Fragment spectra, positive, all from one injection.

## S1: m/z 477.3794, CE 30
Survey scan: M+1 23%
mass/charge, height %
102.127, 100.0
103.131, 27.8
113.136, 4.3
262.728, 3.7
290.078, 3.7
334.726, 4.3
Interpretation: Fragments with one fitting formula: 102.127 C6H16N+. Ranked ion formulas (unconfirmed): C27H49N4O3+ (43% of fragment height). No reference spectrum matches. Eluted at 65 s.

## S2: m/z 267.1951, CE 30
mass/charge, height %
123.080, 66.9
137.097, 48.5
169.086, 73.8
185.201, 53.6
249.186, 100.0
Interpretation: Tentative composition C16H27O3+. A better scan would help confirm this. The spectrum may be mixed. Eluted at 64 s.

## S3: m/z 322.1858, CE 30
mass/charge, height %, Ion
57.033, 60.3, C3H5O+
75.044, 100.0, C3H7O2+
229.193, 53.2, 
Interpretation: Tentative composition C14H28NO7+. This ion alone may not settle the call. (p = 0.73) The spectrum may be mixed. Eluted at 64 s.

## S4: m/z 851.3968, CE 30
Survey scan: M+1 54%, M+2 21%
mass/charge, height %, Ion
437.193, 100.0, C24H30NaO6+
438.196, 5.8, 
Interpretation: Tentative composition C48H60NaO12+. (p = 0.62). Eluted at 64 s.

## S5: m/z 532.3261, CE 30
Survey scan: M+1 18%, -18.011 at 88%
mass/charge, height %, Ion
100.112, 12.0, C6H14N+
118.087, 12.0, C5H12NO2+
118.122, 100.0, C6H16NO+
119.085, 11.8, C9H11+
119.872, 2.9, 
196.961, 2.7, 
209.011, 3.2, 
309.046, 3.2, 
470.117, 3.5, 
472.134, 4.4, 
Interpretation: Tentative composition C30H46NO7+. This ion alone may not settle the call. (p = 0.70). Eluted at 64 s.

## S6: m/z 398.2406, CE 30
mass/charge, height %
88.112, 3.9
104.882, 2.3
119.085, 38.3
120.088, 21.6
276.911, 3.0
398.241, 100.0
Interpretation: Fragments with one fitting formula: 119.085 C9H11+, 88.112 C5H14N+. Formula: undetermined. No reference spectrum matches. The spectrum may be mixed. Eluted at 63 s.

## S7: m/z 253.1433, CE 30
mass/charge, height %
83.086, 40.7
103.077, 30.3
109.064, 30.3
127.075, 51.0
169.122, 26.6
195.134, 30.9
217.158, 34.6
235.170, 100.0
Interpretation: The ion is C14H21O4+. A better scan would help confirm this. The spectrum may be mixed. Eluted at 63 s.

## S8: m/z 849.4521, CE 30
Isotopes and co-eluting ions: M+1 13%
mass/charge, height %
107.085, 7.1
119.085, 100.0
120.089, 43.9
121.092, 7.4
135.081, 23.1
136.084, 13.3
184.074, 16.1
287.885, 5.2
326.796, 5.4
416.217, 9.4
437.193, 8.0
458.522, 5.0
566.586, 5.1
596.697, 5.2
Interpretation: Fragments with one fitting formula: 135.081 C9H11O+, 119.085 C9H11+, 107.085 C8H11+. Formula: undetermined. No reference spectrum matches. Eluted at 64 s.

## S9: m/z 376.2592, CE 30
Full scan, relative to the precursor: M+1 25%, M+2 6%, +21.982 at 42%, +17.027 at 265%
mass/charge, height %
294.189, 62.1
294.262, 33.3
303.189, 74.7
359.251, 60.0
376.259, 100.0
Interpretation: The ion is C21H34N3O3+. A better scan would help confirm this. Some main peaks are unassigned, so the spectrum may be mixed. Eluted at 64 s.

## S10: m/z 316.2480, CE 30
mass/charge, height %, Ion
102.091, 100.0, C5H12NO+
109.101, 10.4, C8H13+
111.044, 15.2, C6H7O2+
113.096, 12.7, C7H13O+
123.117, 30.6, C9H15+
176.092, 23.1, C7H14NO4+
184.170, 13.5, 
200.957, 9.2, 
216.122, 48.8, C10H18NO4+
Interpretation: Tentative composition C17H34NO4+. (p = 0.55) The spectrum may be mixed. Eluted at 63 s.

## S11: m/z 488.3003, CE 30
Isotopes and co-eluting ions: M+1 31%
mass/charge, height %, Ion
74.096, 100.0, C4H12N+
119.085, 7.7, C9H11+
Interpretation: Tentative composition C28H42NO6+. A better scan would help confirm this. (p = 0.79). Eluted at 65 s.

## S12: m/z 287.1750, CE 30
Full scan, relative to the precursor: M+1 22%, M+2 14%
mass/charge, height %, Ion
99.081, 4.5, 
133.076, 23.5, C8H9N2+
287.175, 100.0, C17H23N2O2+ (precursor)
Interpretation: Tentative composition C17H23N2O2+. (p = 0.59). Eluted at 64 s.
Chance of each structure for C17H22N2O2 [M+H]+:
Cc1nc2ccccc2n1CC1COC2(CCCCC2)O1 (in silico), p=16%
something else, p=84%

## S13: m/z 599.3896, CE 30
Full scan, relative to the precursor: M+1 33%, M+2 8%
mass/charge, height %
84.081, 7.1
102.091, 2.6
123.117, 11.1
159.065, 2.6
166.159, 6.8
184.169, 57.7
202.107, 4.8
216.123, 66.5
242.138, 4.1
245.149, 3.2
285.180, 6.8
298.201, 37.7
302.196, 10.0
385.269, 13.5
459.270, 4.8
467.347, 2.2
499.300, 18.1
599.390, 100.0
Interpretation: Ranked ion formulas (unconfirmed): C31H55N2O9+ (96% of fragment height). Under C31H55N2O9+: peaks explained: 499.300 C25H43N2O8+, 459.270 C22H39N2O8+, 385.269 C20H37N2O5+, 302.196 C15H28NO5+, 298.201 C16H28NO4+, 285.180 C14H25N2O4+, 245.149 C11H21N2O4+, 242.138 C12H20NO4+, 216.123 C10H18NO4+, 202.107 C9H16NO4+, 184.169 C11H22NO+, 166.159 C11H20N+, 123.117 C9H15+, 84.081 C5H10N+. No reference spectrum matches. Eluted at 63 s.

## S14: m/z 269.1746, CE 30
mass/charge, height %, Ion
69.070, 61.3, C5H9+
97.065, 42.4, C6H9O+
109.101, 91.2, C8H13+
115.075, 49.5, C6H11O2+
123.080, 43.2, C8H11O+
123.117, 68.8, C9H15+
127.111, 48.4, C8H15O+
135.116, 39.6, C10H15+
137.132, 100.0, C10H17+
251.201, 44.2, 
Interpretation: Tentative composition C15H25O4+. (p = 0.81). Eluted at 66 s.

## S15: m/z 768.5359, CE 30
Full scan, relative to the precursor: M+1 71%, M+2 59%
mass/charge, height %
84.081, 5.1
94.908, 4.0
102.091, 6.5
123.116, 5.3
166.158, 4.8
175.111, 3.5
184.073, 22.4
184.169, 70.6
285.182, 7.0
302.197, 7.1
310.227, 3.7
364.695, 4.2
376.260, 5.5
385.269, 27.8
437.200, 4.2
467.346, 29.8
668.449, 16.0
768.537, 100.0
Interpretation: Fragments with one fitting formula: 166.158 C11H20N+, 123.116 C9H15+, 102.091 C5H12NO+, 84.081 C5H10N+. Formula: undetermined. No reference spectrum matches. Eluted at 65 s.

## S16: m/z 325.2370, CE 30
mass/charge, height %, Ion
67.067, 66.3, 
83.050, 89.9, C5H7O+
111.080, 100.0, C7H11O+
121.101, 97.9, C9H13+
139.112, 89.3, C9H15O+
161.132, 73.8, C12H17+
300.775, 75.2, 
Interpretation: Tentative composition C19H33O4+. (p = 0.68) The spectrum may be mixed. Eluted at 64 s.
Chance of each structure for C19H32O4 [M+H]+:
CC1CC(C)(O)CCC1(C)C(=O)OC1CC(C)(C)CC2OC12C, p=8%
CC(C)=CCC(=O)C(C)CCCC1(C)OCC2(CO)CCC1O2, p=5%
something else, p=87%

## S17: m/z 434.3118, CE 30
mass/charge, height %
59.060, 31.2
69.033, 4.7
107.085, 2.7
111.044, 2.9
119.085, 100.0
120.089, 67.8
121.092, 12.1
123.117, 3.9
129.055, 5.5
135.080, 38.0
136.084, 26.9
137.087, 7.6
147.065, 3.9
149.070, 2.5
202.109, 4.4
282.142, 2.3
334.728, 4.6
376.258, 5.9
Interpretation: Fragments with one fitting formula: 135.080 C9H11O+, 129.055 C6H9O3+, 119.085 C9H11+, 59.060 C2H7N2+. Ranked ion formulas (unconfirmed): C23H40N5O3+ (74% of fragment height). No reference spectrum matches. The spectrum may be mixed. Eluted at 63 s.

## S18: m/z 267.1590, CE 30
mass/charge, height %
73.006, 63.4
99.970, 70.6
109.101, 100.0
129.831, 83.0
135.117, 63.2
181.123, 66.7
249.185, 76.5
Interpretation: Tentative composition C15H23O4+. The spectrum may be mixed. Eluted at 66 s.

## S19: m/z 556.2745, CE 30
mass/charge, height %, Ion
71.926, 10.0, 
81.070, 12.9, C6H9+
225.112, 100.0, C12H17O4+
360.099, 8.3, 
467.223, 14.2, 
Interpretation: C27H42NO11+; most likely C27H38O11 as [M+NH4]+. No structure assigned. A better scan would help confirm this. (p = 0.80). Eluted at 64 s.
Chance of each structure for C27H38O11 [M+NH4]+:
C=CC(=O)OCC(CC)(COCCC(=O)OCC(CC)(COC(=O)C=C)COC(=O)C=C)COC(=O)C=C, p=33%
C=CC(=O)OCCC(=O)OCC(CC)(COCC(CC)(COC(=O)C=C)COC(=O)C=C)COC(=O)C=C (in silico), p=3%
something else, p=64%

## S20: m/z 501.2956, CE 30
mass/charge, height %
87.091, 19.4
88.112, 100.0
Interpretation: Ranked ion formulas (unconfirmed): C28H41N2O6+ (100% of fragment height). Under C28H41N2O6+: assigned ions: 88.112 C5H14N+, 87.091 C4H11N2+. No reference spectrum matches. Eluted at 65 s.

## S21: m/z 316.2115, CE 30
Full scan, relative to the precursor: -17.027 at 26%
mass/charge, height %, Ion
69.088, 8.4, 
102.091, 75.5, C5H12NO+
111.081, 10.8, C7H11O+
113.096, 20.5, C7H13O+
123.117, 25.5, C9H15+
176.092, 16.7, C7H14NO4+
216.123, 40.1, C10H18NO4+
316.212, 100.0, C16H30NO5+ (precursor)
Interpretation: Tentatively COC(=O)CCC(=O)OCCN1C(C)(C)CC(O)CC1(C)C (C16H29NO5, [M+H]+). (p = 0.59). Eluted at 65 s.
Chance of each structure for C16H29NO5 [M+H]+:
COC(=O)CCC(=O)OCCN1C(C)(C)CC(O)CC1(C)C, p=59%
C=C(CC(=O)OC)OOCCN1C(C)(C)CC(O)CC1(C)C, p=7%
COC(=O)CCC(=O)OCCN1C(C)(C)CCC(O)C1(C)C, p=5%
something else, p=29%

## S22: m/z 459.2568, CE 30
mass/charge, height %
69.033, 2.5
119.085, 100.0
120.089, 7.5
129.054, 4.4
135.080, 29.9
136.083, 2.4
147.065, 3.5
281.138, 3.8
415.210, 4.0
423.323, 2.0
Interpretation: Fragments with one fitting formula: 135.080 C9H11O+, 119.085 C9H11+. Formula: undetermined. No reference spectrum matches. Eluted at 65 s.

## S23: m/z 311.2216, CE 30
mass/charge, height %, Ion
60.066, 75.7, 
83.086, 64.7, C6H11+
95.085, 63.8, C7H11+
123.116, 88.4, C9H15+
135.117, 100.0, C10H15+
173.193, 67.8, 
Interpretation: Tentative composition C18H31O4+. A better scan would help confirm this. (p = 0.89) The spectrum may be mixed. Eluted at 63 s.

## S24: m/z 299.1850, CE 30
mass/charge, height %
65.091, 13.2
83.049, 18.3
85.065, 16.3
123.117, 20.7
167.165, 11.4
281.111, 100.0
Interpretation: Tentative composition C16H27O5+. This ion alone may not settle the call. Some main peaks are unassigned, so the spectrum may be mixed. The spectrum may be mixed. Eluted at 63 s.

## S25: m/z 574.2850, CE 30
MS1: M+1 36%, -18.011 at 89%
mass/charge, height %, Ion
123.117, 38.6, C9H15+
131.138, 8.9, 
159.065, 40.6, C7H11O4+
171.101, 14.1, C9H15O3+
176.092, 9.6, C7H14NO4+
184.074, 15.9, 
195.996, 8.8, 
216.122, 96.9, C10H18NO4+
275.018, 9.0, C13H7O7+
320.132, 10.5, 
360.164, 100.0, C16H26NO8+
409.008, 11.1, 
574.287, 26.2, C27H44NO12+ (precursor)
Interpretation: Tentative composition C27H44NO12+. (p = 0.78). Eluted at 64 s.

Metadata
Species: Caenorhabditis elegans
Instrument: Thermo Orbitrap ID-X Tribrid
Sample: method: positive mode lipidomics, C18; medium: NGM plates with OP50, 51 mM NaCl; material: whole worms (day 1 adults); time: day 1 adult; genotype: wild type; sample source: C.Elegans tissue
Dataset: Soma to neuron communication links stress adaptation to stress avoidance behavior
